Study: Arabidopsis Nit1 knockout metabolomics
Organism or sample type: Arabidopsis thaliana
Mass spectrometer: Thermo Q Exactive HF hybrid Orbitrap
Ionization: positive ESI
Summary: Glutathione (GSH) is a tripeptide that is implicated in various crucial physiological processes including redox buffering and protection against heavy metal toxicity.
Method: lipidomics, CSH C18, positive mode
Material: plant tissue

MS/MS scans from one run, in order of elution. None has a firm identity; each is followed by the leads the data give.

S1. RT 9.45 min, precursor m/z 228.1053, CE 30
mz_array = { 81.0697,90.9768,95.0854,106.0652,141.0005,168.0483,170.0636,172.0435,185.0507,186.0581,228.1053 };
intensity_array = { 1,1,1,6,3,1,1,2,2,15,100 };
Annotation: Neutral losses: C3H6 to 186.0581, C4H8 to 172.0435. Tentative formulas, best first: C11H18NO2S+ (score 0.86, explains 86%). Top candidate: [M+H]+ of C11H17NO2S. If C11H18NO2S+: fragment formulas: 186.0581 C8H12NO2S+, 172.0435 C7H10NO2S+, 170.0636 C8H12NOS+, 168.0483 C8H10NOS+, 141.0005 C6H5O2S+, 106.0652 C7H8N+, 95.0854 C7H11+, 81.0697 C6H9+.

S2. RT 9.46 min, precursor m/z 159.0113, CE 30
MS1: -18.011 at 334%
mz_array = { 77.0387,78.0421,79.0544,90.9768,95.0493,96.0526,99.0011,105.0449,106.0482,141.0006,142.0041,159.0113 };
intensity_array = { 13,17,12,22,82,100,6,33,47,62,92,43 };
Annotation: The ion is C6H7O3S+. Some main peaks are unassigned, so the spectrum may be mixed.

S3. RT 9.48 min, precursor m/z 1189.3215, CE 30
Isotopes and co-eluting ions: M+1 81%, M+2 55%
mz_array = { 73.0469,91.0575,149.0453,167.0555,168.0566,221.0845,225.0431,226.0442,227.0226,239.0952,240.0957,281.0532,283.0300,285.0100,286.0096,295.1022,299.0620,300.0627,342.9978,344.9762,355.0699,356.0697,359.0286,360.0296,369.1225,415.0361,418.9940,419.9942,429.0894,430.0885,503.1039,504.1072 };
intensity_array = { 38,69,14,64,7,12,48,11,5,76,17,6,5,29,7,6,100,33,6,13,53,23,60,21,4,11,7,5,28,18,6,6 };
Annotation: Reads as siloxane background ion.

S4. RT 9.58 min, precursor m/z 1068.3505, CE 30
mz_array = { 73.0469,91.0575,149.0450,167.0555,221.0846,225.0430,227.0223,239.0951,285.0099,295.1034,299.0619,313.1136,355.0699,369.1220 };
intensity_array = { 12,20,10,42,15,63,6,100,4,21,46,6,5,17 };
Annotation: Reads as siloxane background ion.

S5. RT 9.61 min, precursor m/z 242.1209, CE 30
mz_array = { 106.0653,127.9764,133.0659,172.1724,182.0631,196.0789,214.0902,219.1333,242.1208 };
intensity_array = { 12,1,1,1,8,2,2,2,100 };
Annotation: Neutral losses: C2H4 to 214.0902, C2H6O to 196.0789. Tentative formulas, best first: C12H20NO2S+ (score 0.78, explains 71%). Top candidate: [M+H]+ of C12H19NO2S. If C12H20NO2S+: fragment formulas: 214.0902 C10H16NO2S+, 196.0789 C10H14NOS+, 182.0631 C9H12NOS+, 133.0659 C9H9O+, 106.0653 C7H8N+.

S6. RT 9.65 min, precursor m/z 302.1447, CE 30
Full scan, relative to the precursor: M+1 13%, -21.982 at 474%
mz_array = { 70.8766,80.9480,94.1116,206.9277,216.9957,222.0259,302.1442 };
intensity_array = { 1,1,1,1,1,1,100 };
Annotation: Tentative composition C16H22NaO4+. The selected precursor is its M+1 isotope peak.

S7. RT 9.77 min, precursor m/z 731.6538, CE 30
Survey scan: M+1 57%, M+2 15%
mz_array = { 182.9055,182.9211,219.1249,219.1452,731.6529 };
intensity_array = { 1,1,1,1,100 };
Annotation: The ion is C45H88NaO5+. Another ion of the same compound would help confirm this.

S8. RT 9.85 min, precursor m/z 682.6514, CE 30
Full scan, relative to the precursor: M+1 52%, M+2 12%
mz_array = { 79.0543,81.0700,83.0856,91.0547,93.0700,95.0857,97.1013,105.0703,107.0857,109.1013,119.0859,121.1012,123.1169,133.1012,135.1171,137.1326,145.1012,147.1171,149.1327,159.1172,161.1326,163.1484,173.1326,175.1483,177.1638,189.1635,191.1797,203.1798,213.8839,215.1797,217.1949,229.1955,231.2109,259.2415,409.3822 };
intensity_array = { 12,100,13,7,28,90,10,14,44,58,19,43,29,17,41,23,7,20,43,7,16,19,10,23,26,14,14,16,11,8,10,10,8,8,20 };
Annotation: Likely formula C46H80O2 ([M+NH4]+, ion C46H84NO2+).
Assigned peaks: m/z 79.0543 C6H7+ | m/z 81.0700 C6H9+ | m/z 83.0856 C6H11+ | m/z 91.0547 C7H7+ | m/z 93.0700 C7H9+ | m/z 95.0857 C7H11+ | m/z 97.1013 C7H13+ | m/z 105.0703 C8H9+ | m/z 107.0857 C8H11+ | m/z 109.1013 C8H13+ | m/z 119.0859 C9H11+ | m/z 121.1012 C9H13+ | m/z 123.1169 C9H15+ | m/z 133.1012 C10H13+ | m/z 135.1171 C10H15+ | m/z 137.1326 C10H17+ | m/z 145.1012 C11H13+ | m/z 147.1171 C11H15+ | m/z 149.1327 C11H17+ | m/z 159.1172 C12H15+ | m/z 161.1326 C12H17+ | m/z 163.1484 C12H19+ | m/z 173.1326 C13H17+ | m/z 175.1483 C13H19+ | m/z 177.1638 C13H21+ | m/z 189.1635 C14H21+ | m/z 191.1797 C14H23+ | m/z 203.1798 C15H23+ | m/z 215.1797 C16H23+ | m/z 217.1949 C16H25+ | m/z 229.1955 C17H25+ | m/z 231.2109 C17H27+ | m/z 259.2415 C19H31+ | m/z 409.3822 C30H49+

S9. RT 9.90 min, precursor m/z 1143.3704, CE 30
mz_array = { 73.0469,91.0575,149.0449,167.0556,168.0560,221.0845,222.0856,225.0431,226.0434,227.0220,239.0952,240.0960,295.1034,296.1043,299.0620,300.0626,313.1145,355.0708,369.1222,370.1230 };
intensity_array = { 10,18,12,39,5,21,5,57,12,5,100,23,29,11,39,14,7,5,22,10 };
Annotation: Reads as siloxane background ion.

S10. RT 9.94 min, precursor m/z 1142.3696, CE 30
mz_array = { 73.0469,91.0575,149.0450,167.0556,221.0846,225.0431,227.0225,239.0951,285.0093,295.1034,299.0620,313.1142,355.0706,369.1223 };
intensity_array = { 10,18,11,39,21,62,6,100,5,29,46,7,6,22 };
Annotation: Reads as siloxane background ion.

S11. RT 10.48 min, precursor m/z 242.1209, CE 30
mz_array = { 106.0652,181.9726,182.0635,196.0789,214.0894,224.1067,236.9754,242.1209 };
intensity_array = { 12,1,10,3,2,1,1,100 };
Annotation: Tentative composition C12H20NO2S+. This spectrum alone may not be enough to confirm it.
Assigned peaks: m/z 106.0652 C7H8N+ loss of C5H12O2S | m/z 182.0635 C9H12NOS+ loss of C3H8O | m/z 196.0789 C10H14NOS+ loss of C2H6O | m/z 214.0894 C10H16NO2S+ loss of C2H4 | m/z 242.1209 C12H20NO2S+ precursor

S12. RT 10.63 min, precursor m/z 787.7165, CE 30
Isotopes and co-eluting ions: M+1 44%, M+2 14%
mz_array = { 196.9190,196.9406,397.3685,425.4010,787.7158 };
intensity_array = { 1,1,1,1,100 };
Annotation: The ion is C49H96NaO5+. Another ion of the same compound would help confirm this.

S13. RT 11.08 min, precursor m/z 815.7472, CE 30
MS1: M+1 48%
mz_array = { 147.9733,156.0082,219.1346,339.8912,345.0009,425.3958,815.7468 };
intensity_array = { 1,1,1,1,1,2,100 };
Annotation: The ion is C51H100NaO5+. Another ion of the same compound would help confirm this.

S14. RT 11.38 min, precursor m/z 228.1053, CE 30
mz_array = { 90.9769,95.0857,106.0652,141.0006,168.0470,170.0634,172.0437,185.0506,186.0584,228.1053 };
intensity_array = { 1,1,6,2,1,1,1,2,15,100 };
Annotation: Neutral losses: C3H6 to 186.0584. Tentative formulas, best first: C11H18NO2S+ (score 0.84, explains 73%). Top candidate: [M+H]+ of C11H17NO2S. If C11H18NO2S+: fragment formulas: 186.0584 C8H12NO2S+, 172.0437 C7H10NO2S+, 170.0634 C8H12NOS+, 168.0470 C8H10NOS+, 141.0006 C6H5O2S+, 106.0652 C7H8N+, 95.0857 C7H11+.

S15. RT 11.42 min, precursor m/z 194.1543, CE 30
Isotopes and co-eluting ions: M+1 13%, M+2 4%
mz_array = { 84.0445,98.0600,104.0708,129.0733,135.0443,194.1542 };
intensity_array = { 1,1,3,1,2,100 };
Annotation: Tentative composition C12H20NO+. This spectrum alone may not be enough to confirm it.
